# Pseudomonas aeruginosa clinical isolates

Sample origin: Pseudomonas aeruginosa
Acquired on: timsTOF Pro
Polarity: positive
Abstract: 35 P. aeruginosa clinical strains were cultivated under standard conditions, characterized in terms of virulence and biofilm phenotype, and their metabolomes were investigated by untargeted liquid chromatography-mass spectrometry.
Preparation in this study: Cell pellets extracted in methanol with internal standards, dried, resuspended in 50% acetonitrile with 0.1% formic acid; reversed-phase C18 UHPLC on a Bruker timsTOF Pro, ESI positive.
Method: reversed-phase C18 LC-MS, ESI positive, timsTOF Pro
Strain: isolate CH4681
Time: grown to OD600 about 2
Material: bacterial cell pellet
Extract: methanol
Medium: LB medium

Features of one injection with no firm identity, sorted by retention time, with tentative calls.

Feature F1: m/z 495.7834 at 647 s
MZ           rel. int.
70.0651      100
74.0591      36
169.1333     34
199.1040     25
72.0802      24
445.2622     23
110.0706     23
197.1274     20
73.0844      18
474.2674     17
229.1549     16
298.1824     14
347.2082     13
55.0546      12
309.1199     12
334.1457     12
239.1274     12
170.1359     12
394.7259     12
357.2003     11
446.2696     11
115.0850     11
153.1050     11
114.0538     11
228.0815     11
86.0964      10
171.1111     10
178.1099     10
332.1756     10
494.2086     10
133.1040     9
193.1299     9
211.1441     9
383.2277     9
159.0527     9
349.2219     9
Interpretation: Low-mass fragments fit 169.1333 C9H17N2O+, 86.0964 C5H12N+, 72.0802 C4H10N+, 70.0651 C4H8N+, 55.0546 C4H7+. Possible markers: 70.0651 (proline immonium). No formula scored well. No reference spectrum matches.

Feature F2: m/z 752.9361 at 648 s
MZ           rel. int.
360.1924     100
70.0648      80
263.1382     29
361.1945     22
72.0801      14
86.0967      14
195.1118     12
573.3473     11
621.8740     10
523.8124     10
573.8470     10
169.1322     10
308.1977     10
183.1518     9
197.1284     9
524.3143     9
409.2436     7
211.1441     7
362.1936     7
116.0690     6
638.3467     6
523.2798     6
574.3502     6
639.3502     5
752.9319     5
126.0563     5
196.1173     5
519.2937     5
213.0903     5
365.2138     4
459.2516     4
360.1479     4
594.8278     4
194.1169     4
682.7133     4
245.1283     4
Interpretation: Low-mass fragments fit 86.0967 C5H12N+, 70.0648 C4H8N+. Possible markers: 70.0648 (proline immonium). No formula scored well. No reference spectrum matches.

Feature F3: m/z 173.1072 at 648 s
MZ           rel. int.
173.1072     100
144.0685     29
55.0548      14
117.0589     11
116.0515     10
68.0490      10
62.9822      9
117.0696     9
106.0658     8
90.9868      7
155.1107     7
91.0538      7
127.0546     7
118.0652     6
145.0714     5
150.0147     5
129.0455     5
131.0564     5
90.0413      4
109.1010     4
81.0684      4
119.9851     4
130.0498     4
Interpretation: Best ion formula, uncertain: C11H13N2+. (p = 0.90).
Peak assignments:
- m/z 55.0548 C4H7+
- m/z 68.0490 C4H6N+
- m/z 91.0538 C7H7+ (loss of C4H6N2)
- m/z 106.0658 C7H8N+ (loss of C4H5N)
- m/z 117.0696 C9H9+ (loss of C2H4N2)
- m/z 118.0652 C8H8N+ (loss of C3H5N)
- m/z 127.0546 C10H7+ (loss of CH6N2)
- m/z 129.0455 C8H5N2+ (loss of C3H8)
- m/z 144.0685 C9H8N2+•
- m/z 173.1072 C11H13N2+ precursor

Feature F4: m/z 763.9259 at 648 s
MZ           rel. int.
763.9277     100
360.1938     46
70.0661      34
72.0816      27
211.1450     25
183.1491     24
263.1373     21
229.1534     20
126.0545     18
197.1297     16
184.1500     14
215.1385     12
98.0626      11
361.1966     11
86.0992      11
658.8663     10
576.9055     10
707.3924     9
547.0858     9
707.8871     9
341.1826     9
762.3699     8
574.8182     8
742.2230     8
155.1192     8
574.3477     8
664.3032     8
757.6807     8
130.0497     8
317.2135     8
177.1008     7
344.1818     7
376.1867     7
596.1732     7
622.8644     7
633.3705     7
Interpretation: Low-mass fragments fit 130.0497 C5H8NO3+, 126.0545 C6H8NO2+. No formula scored well. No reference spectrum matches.

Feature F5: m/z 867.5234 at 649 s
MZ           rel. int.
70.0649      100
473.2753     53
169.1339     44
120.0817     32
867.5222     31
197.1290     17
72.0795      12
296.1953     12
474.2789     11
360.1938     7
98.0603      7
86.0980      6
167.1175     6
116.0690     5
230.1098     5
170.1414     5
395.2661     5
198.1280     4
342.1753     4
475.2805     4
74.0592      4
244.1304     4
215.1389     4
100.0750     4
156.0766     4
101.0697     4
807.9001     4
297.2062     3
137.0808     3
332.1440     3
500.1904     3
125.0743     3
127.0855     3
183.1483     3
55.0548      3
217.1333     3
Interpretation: Low-mass fragments fit 169.1339 C9H17N2O+, 167.1175 C9H15N2O+, 98.0603 C5H8NO+, 70.0649 C4H8N+. Possible markers: 70.0649 (proline immonium). No formula scored well. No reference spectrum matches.

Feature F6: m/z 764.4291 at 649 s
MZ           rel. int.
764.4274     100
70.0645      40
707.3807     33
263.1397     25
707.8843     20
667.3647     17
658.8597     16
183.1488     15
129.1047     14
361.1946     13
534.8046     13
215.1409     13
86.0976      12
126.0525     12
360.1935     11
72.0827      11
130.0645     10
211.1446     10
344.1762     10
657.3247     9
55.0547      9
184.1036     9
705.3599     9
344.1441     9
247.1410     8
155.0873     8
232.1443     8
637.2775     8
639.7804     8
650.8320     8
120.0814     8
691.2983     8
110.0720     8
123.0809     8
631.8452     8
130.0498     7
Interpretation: Low-mass fragments fit 130.0498 C5H8NO3+, 123.0809 C8H11O+, 55.0547 C4H7+. No formula scored well. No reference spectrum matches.

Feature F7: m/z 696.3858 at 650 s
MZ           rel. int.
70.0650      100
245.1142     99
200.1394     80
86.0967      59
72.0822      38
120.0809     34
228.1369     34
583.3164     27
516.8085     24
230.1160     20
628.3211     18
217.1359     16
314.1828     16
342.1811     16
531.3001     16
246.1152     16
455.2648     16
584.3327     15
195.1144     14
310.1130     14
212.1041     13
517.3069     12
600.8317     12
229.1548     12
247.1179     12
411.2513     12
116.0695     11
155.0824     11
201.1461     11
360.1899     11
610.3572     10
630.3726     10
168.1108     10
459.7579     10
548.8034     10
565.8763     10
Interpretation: Best ion formula, uncertain: C39H50N7O5+. (p = 0.59).
Peak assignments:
- m/z 70.0650 C4H8N+
- m/z 86.0967 C5H12N+
- m/z 120.0809 C8H10N+
- m/z 155.0824 C7H11N2O2+
- m/z 168.1108 C6H12N6+•
- m/z 200.1394 C9H18N3O2+
- m/z 201.1461 C7H17N6O+
- m/z 212.1041 C11H16O4+•
- m/z 228.1369 C13H16N4+•
- m/z 229.1548 C11H21N2O3+
- m/z 230.1160 C12H14N4O+•
- m/z 245.1142 C11H13N6O+
- m/z 314.1828 C13H24N5O4+
- m/z 342.1811 C19H24N3O3+
- m/z 360.1899 C17H24N6O3+•
- m/z 455.2648 C25H35N4O4+
- m/z 531.3001 C36H39N2O2+
- m/z 584.3327 C33H42N7O3+

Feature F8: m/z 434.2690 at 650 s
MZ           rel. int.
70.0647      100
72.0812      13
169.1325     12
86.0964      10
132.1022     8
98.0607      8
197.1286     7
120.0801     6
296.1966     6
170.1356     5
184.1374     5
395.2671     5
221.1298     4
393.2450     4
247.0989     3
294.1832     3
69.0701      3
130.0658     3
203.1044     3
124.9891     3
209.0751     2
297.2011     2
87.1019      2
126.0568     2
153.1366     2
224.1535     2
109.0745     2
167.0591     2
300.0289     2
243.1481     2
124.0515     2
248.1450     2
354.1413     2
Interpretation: Low-mass fragments fit 132.1022 C6H14NO2+, 86.0964 C5H12N+, 72.0812 C4H10N+, 70.0647 C4H8N+. Possible markers: 70.0647 (proline immonium). No formula scored well. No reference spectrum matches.

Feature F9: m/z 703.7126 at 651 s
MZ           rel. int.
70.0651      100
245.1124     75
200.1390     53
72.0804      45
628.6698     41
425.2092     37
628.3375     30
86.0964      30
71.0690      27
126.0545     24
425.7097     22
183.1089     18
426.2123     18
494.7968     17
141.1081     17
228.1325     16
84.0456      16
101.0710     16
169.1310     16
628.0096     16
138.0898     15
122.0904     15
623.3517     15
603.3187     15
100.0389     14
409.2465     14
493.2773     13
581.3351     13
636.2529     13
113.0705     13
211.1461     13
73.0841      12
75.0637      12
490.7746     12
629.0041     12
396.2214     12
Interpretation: Low-mass fragments fit 126.0545 C6H8NO2+, 113.0705 C5H9N2O+, 101.0710 C4H9N2O+, 100.0389 C4H6NO2+, 86.0964 C5H12N+, 72.0804 C4H10N+, 70.0651 C4H8N+. Possible markers: 86.0964 (leucine or isoleucine immonium), 70.0651 (proline immonium). No formula scored well. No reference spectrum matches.

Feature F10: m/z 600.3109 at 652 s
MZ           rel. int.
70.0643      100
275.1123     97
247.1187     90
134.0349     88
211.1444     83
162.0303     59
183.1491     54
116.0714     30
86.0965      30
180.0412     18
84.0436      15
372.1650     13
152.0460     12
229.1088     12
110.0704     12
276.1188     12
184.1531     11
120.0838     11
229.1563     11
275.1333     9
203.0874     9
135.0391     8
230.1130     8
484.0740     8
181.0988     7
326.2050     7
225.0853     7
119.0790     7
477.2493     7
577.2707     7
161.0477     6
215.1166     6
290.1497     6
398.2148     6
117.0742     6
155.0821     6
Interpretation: Low-mass fragments fit 86.0965 C5H12N+. Possible markers: 86.0965 (leucine or isoleucine immonium). No formula scored well. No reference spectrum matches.

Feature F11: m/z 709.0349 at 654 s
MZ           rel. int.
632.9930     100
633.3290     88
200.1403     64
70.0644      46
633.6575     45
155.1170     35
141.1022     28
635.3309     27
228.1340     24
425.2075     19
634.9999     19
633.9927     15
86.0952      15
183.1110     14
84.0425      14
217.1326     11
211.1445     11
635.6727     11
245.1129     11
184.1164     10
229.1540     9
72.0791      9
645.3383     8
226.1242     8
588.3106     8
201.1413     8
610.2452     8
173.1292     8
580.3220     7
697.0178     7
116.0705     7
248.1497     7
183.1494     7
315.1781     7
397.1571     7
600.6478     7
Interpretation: Low-mass fragments fit 141.1022 C7H13N2O+, 116.0705 C5H10NO2+. No formula scored well. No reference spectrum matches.

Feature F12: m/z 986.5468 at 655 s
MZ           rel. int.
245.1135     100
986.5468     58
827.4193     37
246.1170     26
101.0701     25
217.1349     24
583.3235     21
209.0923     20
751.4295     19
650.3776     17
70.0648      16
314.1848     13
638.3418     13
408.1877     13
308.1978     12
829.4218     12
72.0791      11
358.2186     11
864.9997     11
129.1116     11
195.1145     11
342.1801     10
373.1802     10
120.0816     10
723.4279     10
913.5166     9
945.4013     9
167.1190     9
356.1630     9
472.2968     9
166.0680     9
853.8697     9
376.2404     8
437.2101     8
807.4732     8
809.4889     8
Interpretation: Low-mass fragments fit 70.0648 C4H8N+. Possible markers: 70.0648 (proline immonium). No formula scored well. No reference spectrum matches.

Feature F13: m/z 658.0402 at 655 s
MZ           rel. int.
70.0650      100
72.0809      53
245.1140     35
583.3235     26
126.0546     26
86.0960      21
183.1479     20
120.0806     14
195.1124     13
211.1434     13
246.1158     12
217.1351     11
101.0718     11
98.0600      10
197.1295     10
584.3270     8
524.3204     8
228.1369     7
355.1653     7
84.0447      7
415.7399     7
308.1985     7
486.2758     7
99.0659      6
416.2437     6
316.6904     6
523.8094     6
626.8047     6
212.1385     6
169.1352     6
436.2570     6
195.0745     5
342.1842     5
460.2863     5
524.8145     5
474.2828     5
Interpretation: Low-mass fragments fit 126.0546 C6H8NO2+, 120.0806 C8H10N+, 98.0600 C5H8NO+, 86.0960 C5H12N+, 84.0447 C4H6NO+, 72.0809 C4H10N+, 70.0650 C4H8N+. Possible markers: 86.0960 (leucine or isoleucine immonium), 70.0650 (proline immonium). No formula scored well. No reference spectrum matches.

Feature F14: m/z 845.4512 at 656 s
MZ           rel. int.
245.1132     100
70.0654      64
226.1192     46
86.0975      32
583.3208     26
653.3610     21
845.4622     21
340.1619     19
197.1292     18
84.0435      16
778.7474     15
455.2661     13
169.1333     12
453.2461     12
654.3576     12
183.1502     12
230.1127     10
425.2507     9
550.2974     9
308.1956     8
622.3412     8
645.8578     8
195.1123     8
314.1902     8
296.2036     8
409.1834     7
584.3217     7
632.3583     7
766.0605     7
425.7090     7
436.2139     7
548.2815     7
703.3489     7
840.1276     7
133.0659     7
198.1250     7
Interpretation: Low-mass fragments fit 169.1333 C9H17N2O+, 70.0654 C4H8N+. Possible markers: 70.0654 (proline immonium). No formula scored well. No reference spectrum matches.

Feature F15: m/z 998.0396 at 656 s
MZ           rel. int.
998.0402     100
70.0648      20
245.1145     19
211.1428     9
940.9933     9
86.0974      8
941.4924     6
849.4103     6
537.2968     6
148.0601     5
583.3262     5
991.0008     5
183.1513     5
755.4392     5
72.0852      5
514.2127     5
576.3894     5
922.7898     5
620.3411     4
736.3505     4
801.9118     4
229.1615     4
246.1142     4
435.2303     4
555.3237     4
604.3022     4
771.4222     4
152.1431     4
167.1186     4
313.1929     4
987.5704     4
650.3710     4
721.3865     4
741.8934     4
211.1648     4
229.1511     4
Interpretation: Low-mass fragments fit 152.1431 C10H18N+, 70.0648 C4H8N+. Possible markers: 70.0648 (proline immonium). No formula scored well. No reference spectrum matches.
